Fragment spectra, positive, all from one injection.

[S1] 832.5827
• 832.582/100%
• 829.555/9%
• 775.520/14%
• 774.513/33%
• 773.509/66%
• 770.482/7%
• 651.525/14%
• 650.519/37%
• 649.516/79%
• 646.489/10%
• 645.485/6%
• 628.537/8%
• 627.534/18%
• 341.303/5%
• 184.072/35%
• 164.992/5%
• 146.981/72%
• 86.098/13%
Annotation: Ion formula probably C46H84NNaO8P+. Likely class: Glycerophospholipids. Confidence 0.61. Elutes at 499 s.
Assigned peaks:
  146.981 = C2H5NaO4P+
  773.509 = C43H75NaO8P+ (C3H9N lost)
  832.582 = C46H84NNaO8P+ (precursor)

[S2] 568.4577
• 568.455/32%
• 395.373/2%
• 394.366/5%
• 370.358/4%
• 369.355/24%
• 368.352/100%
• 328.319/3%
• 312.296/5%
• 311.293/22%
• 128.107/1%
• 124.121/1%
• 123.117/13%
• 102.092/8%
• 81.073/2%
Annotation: Likely formula C33H61NO6 ([M+H]+, ion C33H62NO6+). A better scan would help confirm this. Confidence 0.82. Elutes at 478 s.
Possible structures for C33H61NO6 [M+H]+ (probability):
  CCCCCCCCCCCCCCCCCC(=O)OCCN1C(C)(C)CC(OC(=O)CCC(=O)O)CC1(C)C (in silico) (18%)
  something else (82%)
Assigned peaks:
  102.092 = C5H12NO+
  123.117 = C9H15+
  368.352 = C23H46NO2+
  568.455 = C33H62NO6+ (precursor)

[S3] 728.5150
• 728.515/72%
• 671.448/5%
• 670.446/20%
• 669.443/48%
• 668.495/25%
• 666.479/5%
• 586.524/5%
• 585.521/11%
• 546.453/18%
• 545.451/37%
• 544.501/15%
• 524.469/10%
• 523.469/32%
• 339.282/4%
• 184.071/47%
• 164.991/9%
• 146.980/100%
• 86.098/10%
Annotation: Losses from the precursor: C3H9N to 669.443, C2H4O2 to 668.495. No formula scored well. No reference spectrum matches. Elutes at 539 s.

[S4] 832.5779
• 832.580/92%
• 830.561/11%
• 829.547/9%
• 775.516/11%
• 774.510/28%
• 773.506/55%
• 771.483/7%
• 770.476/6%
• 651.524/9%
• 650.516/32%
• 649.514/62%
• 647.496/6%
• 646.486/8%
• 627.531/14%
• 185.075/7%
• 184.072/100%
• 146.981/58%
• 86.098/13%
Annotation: Ion formula probably C46H84NNaO8P+. Likely class: Glycerophospholipids. Confidence 0.61. Elutes at 532 s.
Assigned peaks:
  774.510 = C42H74NNaO8P+ (C4H10 lost)
  832.580 = C46H84NNaO8P+ (precursor)

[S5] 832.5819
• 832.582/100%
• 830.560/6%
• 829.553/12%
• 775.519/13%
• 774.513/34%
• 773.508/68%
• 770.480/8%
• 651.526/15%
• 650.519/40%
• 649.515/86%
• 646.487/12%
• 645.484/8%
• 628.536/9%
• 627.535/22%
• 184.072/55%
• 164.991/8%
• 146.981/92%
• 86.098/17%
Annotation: Ion formula probably C46H84NNaO8P+. Likely class: Glycerophospholipids. Confidence 0.61. Elutes at 501 s.
Assigned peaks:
  146.981 = C2H5NaO4P+
  773.508 = C43H75NaO8P+ (C3H9N lost)
  832.582 = C46H84NNaO8P+ (precursor)

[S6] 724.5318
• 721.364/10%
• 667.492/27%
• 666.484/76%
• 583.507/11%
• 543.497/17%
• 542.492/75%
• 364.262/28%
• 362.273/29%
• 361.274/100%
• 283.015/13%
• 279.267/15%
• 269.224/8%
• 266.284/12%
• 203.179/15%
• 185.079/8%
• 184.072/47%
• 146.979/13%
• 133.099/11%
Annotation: The ion is C41H75NO7P+. Elutes at 435 s.

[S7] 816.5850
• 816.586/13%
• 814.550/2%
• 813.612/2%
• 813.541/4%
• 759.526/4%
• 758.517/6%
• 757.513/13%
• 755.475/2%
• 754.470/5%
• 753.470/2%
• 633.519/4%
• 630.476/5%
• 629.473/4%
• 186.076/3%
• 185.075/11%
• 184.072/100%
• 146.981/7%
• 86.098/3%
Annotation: Ion formula probably C46H84NNaO7P+. Likely class: Glycerophospholipids. A better scan would help confirm this. Confidence 0.81. Elutes at 511 s.
Assigned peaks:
  757.513 = C43H75NaO7P+ (C3H9N lost)
  816.586 = C46H84NNaO7P+ (precursor)

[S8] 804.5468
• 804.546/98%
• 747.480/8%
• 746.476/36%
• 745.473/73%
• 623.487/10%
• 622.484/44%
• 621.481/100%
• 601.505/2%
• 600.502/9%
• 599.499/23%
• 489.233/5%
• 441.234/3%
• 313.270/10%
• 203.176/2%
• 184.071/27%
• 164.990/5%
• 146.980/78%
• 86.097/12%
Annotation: Losses from the precursor: C3H9N to 745.473. By mass alone: 86.097 C5H12N+. No formula scored well. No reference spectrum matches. Elutes at 543 s.

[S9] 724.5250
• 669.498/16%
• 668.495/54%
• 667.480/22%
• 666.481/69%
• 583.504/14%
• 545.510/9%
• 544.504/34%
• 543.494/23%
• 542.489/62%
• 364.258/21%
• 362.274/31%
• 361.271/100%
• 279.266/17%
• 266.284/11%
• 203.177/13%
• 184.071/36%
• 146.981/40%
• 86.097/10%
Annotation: The ion is C41H75NO7P+. A better scan would help confirm this. Elutes at 514 s.

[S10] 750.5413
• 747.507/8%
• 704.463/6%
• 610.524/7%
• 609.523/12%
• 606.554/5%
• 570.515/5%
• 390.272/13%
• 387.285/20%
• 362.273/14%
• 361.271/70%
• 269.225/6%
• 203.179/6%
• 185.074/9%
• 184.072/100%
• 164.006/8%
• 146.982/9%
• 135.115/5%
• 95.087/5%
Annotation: The ion is C43H77NO7P+. A better scan would help confirm this. Elutes at 519 s.

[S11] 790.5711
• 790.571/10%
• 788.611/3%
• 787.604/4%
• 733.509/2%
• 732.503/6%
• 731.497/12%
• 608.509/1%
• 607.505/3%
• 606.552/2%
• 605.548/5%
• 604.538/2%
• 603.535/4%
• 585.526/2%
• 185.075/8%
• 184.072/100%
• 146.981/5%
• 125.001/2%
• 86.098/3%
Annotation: The ion is C44H82NNaO7P+. This ion alone may not settle the call. Elutes at 486 s.

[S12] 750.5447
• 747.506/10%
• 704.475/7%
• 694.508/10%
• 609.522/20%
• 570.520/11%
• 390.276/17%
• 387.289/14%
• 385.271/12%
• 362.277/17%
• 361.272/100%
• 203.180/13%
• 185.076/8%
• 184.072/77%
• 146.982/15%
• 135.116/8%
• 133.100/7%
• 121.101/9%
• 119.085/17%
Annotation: The ion is C43H77NO7P+. A better scan would help confirm this. Elutes at 486 s.

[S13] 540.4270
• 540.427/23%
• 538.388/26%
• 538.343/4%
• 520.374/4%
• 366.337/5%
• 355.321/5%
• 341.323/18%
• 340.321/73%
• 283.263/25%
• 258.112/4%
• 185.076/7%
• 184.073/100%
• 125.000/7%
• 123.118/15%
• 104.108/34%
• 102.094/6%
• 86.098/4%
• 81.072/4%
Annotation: By mass alone: 123.118 C9H15+, 104.108 C5H14NO+. No formula scored well. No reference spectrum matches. Elutes at 442 s.

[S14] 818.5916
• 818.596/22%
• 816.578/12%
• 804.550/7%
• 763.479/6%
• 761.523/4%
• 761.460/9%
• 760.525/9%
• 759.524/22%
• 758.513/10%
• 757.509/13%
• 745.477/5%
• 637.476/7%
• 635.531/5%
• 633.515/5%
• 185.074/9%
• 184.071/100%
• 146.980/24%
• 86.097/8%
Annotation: Ion formula probably C44H85NO10P+. Elutes at 546 s.

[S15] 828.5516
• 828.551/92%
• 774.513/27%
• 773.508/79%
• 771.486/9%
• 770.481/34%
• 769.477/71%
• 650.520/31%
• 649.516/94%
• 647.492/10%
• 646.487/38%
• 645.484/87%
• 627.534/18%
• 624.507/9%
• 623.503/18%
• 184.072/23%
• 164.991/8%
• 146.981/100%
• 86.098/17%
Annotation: Ion formula probably C46H80NNaO8P+. Confidence 0.53. Elutes at 507 s.
Assigned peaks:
  146.981 = C2H5NaO4P+
  769.477 = C43H71NaO8P+ (C3H9N lost)
  773.508 = C43H75NaO8P+ (C3H5N lost)
  828.551 = C46H80NNaO8P+ (precursor)

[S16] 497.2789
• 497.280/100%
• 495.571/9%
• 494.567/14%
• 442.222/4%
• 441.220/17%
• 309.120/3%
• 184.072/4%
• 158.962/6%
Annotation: Ion formula probably C24H41N4O5S+. A better scan would help confirm this. Elutes at 466 s.

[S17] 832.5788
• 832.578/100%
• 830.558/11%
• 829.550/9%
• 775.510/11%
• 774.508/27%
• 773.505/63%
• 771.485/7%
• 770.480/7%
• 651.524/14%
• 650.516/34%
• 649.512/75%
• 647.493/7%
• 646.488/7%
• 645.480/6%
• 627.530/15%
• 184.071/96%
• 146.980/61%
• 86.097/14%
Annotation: Losses from the precursor: C3H9N to 773.505. By mass alone: 86.097 C5H12N+. No formula scored well. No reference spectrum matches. Elutes at 534 s.

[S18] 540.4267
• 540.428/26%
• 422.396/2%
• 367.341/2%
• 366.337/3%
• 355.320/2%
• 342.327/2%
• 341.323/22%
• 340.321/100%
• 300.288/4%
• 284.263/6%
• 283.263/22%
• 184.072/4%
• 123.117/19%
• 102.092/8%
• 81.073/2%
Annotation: Likely formula C31H57NO6 ([M+H]+, ion C31H58NO6+). Likely class: Fatty Acyls. Confidence 0.81. Elutes at 439 s.
Possible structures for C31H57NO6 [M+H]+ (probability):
  CCCCCCCCCCCCCCCC(=O)OCCN1C(C)(C)CC(OC(=O)CCC(=O)O)CC1(C)C (in silico) (23%)
  something else (77%)
Assigned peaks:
  102.092 = C5H12NO+
  123.117 = C9H15+
  283.263 = C18H35O2+
  340.321 = C21H42NO2+
  540.428 = C31H58NO6+ (precursor)

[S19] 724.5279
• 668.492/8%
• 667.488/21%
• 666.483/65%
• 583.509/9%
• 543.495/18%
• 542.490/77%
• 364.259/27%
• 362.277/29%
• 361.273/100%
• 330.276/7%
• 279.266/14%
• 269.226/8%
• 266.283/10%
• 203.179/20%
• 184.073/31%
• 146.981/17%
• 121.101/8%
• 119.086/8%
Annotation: The ion is C41H75NO7P+. Elutes at 483 s.

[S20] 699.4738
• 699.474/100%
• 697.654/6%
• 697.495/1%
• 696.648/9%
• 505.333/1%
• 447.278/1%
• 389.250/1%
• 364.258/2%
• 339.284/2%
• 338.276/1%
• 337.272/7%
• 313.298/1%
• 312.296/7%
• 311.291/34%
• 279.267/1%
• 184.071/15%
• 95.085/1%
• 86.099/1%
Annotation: Ion formula probably C37H68N2O8P+. A better scan would help confirm this. Elutes at 539 s.

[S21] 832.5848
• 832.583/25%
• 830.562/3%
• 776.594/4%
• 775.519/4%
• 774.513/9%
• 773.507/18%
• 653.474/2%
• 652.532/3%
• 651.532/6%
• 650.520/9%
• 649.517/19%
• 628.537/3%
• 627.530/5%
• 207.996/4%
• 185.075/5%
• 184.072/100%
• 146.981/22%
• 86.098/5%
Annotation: The ion is C48H83NO8P+. A better scan would help confirm this. Elutes at 489 s.

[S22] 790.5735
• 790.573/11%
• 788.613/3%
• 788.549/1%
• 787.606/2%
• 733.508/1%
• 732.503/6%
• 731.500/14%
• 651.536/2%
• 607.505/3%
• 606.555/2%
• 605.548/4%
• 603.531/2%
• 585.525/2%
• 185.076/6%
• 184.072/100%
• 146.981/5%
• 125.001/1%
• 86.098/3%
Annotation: The ion is C44H82NNaO7P+. This ion alone may not settle the call. Elutes at 482 s.

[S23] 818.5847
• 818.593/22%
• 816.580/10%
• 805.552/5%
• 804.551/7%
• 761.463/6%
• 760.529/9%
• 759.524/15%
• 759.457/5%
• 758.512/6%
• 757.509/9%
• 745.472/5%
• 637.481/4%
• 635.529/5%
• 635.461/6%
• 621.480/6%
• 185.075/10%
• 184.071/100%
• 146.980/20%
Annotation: Ion formula probably C44H85NO10P+. Elutes at 547 s.

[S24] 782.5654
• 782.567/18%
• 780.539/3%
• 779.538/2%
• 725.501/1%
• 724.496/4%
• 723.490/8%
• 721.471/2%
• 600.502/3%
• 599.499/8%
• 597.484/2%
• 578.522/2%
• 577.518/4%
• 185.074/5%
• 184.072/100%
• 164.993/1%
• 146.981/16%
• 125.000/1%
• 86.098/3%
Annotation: Ion formula probably C42H82NNaO8P+. Likely class: Glycerophospholipids. Confidence 0.64. Elutes at 514 s.
Assigned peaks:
  146.981 = C2H5NaO4P+
  782.567 = C42H82NNaO8P+ (precursor)

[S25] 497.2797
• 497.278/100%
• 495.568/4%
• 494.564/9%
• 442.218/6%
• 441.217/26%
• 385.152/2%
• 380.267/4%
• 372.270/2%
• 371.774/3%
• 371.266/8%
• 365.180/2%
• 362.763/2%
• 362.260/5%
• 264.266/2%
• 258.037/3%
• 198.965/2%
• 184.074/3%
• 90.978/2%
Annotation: [M+H]+ of C24H40N4O5S; best candidate, uncertain: Cc1c(C)c(S(=O)(=O)NC(N)=NCCCC(N)C(=O)OC(C)(C)C)c(C)c2c1OC(C)(C)CC2. A better scan would help confirm this. Confidence 0.53. Elutes at 467 s.
Possible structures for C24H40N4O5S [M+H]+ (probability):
  Cc1c(C)c(S(=O)(=O)NC(N)=NCCCC(N)C(=O)OC(C)(C)C)c(C)c2c1OC(C)(C)CC2 (53%)
  something else (47%)
Assigned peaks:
  371.266 = C18H35N4O4+
  380.267 = C21H36N2O4+•
  441.217 = C20H33N4O5S+ (C4H8 lost)
  497.278 = C24H41N4O5S+ (precursor)

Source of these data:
Organism: Mus musculus
Instrument: impact
Preparation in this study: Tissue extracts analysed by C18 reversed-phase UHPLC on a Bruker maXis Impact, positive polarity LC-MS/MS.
Sample: material: cervix; treatment: GBS colonization; method: C18 RP-UHPLC positive maXis Impact
